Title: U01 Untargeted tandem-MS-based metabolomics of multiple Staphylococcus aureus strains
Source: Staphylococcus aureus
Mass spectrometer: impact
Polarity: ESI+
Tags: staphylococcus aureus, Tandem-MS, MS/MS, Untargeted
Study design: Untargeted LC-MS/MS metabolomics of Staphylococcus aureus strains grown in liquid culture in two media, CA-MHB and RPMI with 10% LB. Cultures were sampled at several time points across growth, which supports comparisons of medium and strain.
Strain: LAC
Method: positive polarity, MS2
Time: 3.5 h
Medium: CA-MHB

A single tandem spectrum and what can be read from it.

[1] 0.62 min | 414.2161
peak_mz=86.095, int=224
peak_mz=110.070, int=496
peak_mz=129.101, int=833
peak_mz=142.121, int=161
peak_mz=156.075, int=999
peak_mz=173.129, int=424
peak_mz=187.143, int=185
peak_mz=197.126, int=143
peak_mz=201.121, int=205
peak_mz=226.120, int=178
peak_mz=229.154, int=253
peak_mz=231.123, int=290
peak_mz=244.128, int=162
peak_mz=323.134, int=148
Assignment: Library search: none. Formula: undetermined. By mass alone: 86.095 C5H12N+.
